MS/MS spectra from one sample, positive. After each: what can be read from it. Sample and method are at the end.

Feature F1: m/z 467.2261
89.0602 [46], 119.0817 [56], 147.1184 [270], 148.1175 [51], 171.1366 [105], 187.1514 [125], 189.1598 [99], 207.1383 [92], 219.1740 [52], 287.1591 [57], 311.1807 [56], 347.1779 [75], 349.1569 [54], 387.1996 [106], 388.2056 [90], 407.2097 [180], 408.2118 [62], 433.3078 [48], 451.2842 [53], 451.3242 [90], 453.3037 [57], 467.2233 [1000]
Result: Tentative composition C22H36NaO9+. This scan alone may not settle the call. Retention time: 300 s.

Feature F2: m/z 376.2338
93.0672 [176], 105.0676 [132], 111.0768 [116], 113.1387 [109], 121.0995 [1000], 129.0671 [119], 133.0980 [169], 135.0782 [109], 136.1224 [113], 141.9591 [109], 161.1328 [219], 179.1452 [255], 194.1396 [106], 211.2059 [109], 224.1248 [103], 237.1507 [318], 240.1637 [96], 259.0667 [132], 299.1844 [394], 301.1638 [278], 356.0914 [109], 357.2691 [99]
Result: Ion formula C18H34NO7+; adduct and structure open. This scan alone may not settle the call. Some main peaks are unassigned, so the spectrum may be mixed. Retention time: 284 s.

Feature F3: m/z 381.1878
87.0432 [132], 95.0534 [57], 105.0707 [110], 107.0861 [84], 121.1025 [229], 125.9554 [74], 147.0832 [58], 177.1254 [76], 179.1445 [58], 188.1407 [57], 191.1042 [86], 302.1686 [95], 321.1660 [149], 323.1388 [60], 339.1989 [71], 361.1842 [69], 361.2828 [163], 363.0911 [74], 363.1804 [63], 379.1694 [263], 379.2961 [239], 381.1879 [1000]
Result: Tentative composition C18H30NaO7+. This scan alone may not settle the call. Retention time: 284 s.

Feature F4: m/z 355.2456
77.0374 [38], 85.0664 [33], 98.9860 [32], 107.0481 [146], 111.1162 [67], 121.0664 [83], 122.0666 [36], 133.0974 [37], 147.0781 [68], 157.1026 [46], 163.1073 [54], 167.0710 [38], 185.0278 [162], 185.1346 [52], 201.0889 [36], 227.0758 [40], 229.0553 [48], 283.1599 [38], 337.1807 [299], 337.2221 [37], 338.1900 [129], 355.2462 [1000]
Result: Ion formula C18H36NaO5+; adduct and structure open. This ion alone may not settle the call. Retention time: 291 s.

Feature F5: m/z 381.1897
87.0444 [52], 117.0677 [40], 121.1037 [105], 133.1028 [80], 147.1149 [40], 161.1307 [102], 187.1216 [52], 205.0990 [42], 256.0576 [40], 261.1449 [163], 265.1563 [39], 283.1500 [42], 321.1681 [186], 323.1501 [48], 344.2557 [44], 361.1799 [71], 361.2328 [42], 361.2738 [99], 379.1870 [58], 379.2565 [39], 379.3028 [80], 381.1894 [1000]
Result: Tentative composition C18H30NaO7+. This scan alone may not settle the call. Retention time: 285 s.

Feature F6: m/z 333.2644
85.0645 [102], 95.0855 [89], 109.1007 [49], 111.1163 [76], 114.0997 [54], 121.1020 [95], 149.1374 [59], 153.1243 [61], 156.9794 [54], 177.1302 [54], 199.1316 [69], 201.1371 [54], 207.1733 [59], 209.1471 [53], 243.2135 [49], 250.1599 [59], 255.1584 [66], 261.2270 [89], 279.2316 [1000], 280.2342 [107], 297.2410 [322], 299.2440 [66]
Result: Ion C18H37O5+, likely [M+H]+ of C18H36O5; structure open. Class: Fatty Acyls. Retention time: 290 s.
Possible structures for C18H36O5 [M+H]+ (probability): Isophloionolic acid, O=C(O)CCCCCCCC(O)C(O)CCCCCCCCO: 10%; 9,10,13-trihydroxystearic acid, CCCCCC(O)CCC(O)C(O)CCCCCCCC(=O)O: 9%; 9,10,12-trihydroxyoctadecanoic acid, CCCCCCC(O)CC(O)C(O)CCCCCCCC(=O)O: 4%; none of these: 77%
Peak formulas, by exact mass: 297.2410 C18H33O3+ (2 H2O lost); 279.2316 C18H31O2+ (3 H2O lost); 111.1163 C8H15+; 109.1007 C8H13+; 95.0855 C7H11+; 85.0645 C5H9O+

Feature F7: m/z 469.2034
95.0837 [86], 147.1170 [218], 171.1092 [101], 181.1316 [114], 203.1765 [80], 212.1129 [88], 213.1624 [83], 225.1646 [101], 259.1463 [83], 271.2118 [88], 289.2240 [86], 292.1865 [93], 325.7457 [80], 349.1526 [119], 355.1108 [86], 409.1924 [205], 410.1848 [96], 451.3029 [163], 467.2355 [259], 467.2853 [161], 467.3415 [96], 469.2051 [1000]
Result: Ion formula C21H34NaO10+; adduct and structure open. This scan alone may not settle the call. Retention time: 297 s.

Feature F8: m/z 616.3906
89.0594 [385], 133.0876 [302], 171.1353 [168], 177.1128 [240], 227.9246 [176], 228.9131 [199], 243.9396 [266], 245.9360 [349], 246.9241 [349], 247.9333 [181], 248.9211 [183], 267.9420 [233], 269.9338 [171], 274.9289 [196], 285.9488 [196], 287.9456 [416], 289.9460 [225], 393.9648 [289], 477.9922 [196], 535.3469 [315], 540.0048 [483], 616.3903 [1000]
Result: Tentative composition C28H58NO13+. The call may need more than this one scan. Some main peaks are unassigned, so the spectrum may be mixed. Retention time: 270 s.

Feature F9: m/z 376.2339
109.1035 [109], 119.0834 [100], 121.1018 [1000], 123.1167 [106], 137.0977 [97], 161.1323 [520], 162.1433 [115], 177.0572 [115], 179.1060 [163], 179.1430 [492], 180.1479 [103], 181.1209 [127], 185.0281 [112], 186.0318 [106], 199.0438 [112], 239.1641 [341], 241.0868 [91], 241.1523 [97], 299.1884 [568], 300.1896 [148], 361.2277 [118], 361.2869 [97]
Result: Ion C18H34NO7+, likely [M+NH4]+ of C18H30O7; structure open. This scan alone may not settle the call. Retention time: 286 s.
Peak formulas, by exact mass: 239.1641 C14H23O3+; 181.1209 C11H17O2+; 179.1430 C12H19O+; 179.1060 C11H15O2+; 161.1323 C12H17+; 123.1167 C9H15+; 121.1018 C9H13+

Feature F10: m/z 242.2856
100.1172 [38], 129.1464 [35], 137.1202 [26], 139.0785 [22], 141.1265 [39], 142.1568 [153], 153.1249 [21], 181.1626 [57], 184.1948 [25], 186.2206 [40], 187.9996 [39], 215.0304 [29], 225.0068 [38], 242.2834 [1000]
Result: Tentative composition C16H36N+. Retention time: 271 s.

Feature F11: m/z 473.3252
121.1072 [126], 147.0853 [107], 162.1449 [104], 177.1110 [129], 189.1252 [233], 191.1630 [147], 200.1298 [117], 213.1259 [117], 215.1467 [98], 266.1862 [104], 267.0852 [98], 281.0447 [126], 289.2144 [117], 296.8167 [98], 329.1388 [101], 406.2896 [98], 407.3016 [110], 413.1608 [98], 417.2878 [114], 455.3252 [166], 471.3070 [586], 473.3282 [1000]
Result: Tentative composition C29H45O5+. This scan alone may not settle the call. Retention time: 282 s.

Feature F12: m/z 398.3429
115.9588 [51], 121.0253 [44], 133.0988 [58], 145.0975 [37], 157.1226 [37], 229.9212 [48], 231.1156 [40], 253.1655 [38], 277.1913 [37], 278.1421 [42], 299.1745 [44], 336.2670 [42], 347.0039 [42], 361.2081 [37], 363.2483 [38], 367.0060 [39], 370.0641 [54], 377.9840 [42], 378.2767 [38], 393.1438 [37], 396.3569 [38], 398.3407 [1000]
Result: Tentative composition C27H44NO+. This scan alone may not settle the call. Retention time: 280 s.

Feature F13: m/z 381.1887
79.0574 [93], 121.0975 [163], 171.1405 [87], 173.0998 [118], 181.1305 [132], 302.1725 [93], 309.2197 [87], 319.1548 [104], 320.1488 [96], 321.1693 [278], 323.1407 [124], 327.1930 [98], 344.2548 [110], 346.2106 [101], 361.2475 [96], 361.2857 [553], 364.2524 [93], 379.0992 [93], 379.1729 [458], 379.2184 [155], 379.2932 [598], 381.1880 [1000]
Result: Tentative composition C18H30NaO7+. This scan alone may not settle the call. Retention time: 284 s.

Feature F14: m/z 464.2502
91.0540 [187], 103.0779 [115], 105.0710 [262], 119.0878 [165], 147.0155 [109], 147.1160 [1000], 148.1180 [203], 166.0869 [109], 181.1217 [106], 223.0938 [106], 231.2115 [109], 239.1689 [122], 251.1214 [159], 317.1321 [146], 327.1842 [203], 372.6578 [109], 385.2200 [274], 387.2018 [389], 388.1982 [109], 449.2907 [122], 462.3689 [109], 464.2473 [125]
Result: Tentative composition C21H38NO10+. This scan alone may not settle the call. Retention time: 298 s.
Peak formulas, by exact mass: 464.2473 C21H38NO10+ precursor; 388.1982 C18H30NO8+ (C3H8O2 lost); 387.2018 C19H31O8+ (C2H7NO2 lost); 385.2200 C20H33O7+ (CH5NO3 lost); 327.1842 C20H25NO3+•; 231.2115 C17H27+; 181.1217 C11H17O2+; 166.0869 C9H12NO2+; 147.1160 C11H15+; 91.0540 C7H7+

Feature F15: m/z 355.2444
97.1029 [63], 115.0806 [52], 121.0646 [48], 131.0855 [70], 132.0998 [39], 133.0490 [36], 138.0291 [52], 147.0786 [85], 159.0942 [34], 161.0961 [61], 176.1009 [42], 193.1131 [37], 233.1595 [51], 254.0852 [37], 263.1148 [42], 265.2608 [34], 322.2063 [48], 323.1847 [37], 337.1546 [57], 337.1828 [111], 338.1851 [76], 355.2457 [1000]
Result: Tentative composition C18H36NaO5+. This ion alone may not settle the call. Retention time: 293 s.

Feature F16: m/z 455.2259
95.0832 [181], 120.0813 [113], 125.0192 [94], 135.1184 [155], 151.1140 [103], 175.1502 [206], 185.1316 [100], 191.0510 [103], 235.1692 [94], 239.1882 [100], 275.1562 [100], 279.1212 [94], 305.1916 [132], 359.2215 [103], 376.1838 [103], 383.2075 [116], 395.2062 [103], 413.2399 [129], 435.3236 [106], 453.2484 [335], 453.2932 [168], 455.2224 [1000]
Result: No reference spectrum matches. No confident formula. Small ions: 120.0813 C8H10N+. Often a marker: 120.0813 (phenylalanine immonium); isomers are possible. Retention time: 295 s.

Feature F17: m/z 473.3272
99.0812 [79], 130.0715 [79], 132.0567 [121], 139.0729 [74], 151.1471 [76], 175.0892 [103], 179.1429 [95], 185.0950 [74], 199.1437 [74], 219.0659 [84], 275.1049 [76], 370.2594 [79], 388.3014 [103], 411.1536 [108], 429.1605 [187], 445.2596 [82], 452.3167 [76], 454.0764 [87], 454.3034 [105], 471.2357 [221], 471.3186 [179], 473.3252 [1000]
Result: Tentative composition C29H45O5+. This scan alone may not settle the call. Retention time: 283 s.

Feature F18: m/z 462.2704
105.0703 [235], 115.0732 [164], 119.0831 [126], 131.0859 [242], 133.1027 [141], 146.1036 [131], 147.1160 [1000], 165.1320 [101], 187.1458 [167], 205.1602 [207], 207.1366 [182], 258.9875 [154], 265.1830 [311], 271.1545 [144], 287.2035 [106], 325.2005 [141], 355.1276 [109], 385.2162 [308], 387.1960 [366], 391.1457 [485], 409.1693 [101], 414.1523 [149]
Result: Tentative composition C22H40NO9+. This scan alone may not settle the call. Retention time: 301 s.

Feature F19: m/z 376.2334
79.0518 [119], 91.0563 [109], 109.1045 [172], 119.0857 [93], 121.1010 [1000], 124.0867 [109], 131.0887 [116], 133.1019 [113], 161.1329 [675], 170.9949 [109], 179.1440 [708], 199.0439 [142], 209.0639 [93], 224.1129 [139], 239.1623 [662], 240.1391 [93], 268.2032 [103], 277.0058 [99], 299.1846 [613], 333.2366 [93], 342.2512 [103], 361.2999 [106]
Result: Ion C18H34NO7+, likely [M+NH4]+ of C18H30O7; structure open. Retention time: 285 s.
Possible structures for C18H30O7 [M+NH4]+ (probability): CC(=O)OCC1OC(CCCCCC(=O)O)C(C)C(C)C1OC(C)=O: 5%; COC(=O)C1(C)CC(C)C(C)C(C(C)C(COC(C)=O)OC(C)=O)O1: 5%; COC(=O)C1(OC(C)=O)CC(C)C(C)C(C(C)C(C)COC(C)=O)O1: 3%; none of these: 87%
Peak formulas, by exact mass: 299.1846 C16H27O5+ (C2H7NO2 lost); 239.1623 C14H23O3+; 224.1129 C8H18NO6+; 209.0639 C7H13O7+; 161.1329 C12H17+; 121.1010 C9H13+; 119.0857 C9H11+

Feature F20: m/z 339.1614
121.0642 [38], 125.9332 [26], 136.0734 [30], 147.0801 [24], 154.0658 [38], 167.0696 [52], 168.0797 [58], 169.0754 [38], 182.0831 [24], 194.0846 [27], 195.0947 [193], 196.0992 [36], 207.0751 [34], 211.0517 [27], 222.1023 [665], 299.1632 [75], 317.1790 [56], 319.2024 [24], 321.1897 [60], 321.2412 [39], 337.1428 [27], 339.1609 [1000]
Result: Tentative composition C22H19N4+. This scan alone may not settle the call. Retention time: 302 s.
Possible structures for C22H18N4 [M+H]+ (probability): 2,5-bis(3-indolylmethyl)pyrazine, c1ccc2c(Cc3cnc(Cc4c[nH]c5ccccc45)cn3)c[nH]c2c1: 20%; none of these: 80%
Peak formulas, by exact mass: 339.1609 C22H19N4+ precursor; 222.1023 C14H12N3+; 169.0754 C11H9N2+; 168.0797 C12H10N+

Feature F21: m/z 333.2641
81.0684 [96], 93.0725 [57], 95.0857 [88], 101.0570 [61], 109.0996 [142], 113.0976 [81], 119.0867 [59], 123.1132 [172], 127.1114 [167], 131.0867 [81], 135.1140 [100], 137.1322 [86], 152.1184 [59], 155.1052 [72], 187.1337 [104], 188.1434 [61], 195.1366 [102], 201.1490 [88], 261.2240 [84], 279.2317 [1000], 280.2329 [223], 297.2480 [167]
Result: Ion C18H37O5+, likely [M+H]+ of C18H36O5; structure open. This scan alone may not settle the call. Retention time: 292 s.
Possible structures for C18H36O5 [M+H]+ (probability): Isophloionolic acid, O=C(O)CCCCCCCC(O)C(O)CCCCCCCCO: 6%; 9,10,12-trihydroxyoctadecanoic acid, CCCCCCC(O)CC(O)C(O)CCCCCCCC(=O)O: 4%; 9,10,13-trihydroxystearic acid, CCCCCC(O)CCC(O)C(O)CCCCCCCC(=O)O: 3%; none of these: 87%
Peak formulas, by exact mass: 279.2317 C18H31O2+ (3 H2O lost); 201.1490 C11H21O3+; 187.1337 C10H19O3+; 137.1322 C10H17+; 127.1114 C8H15O+; 95.0857 C7H11+

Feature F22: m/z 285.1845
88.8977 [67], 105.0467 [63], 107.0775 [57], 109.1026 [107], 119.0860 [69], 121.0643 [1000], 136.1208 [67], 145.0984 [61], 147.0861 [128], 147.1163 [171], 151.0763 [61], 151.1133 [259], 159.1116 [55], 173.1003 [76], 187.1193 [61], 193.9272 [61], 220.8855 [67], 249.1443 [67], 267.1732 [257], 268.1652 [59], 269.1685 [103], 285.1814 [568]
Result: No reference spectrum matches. Tentative formulas, best first: C19H25O2+, score 0.88. Top candidate: [M+H]+ of C19H24O2. Assuming C19H25O2+: fragments: 267.1732 C19H23O+, 147.1163 C11H15+, 121.0643 C8H9O+, 119.0860 C9H11+. Mass differences fit H2O to 267.1732. Retention time: 272 s.

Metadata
Organism: Homo sapiens
Instrument: maXis impact HD
Extract: 90% ethanol-water
Material: stool (fecal swab)
Method: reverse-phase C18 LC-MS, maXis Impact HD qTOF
Project: American Gut Phase 1 - Metabolomics
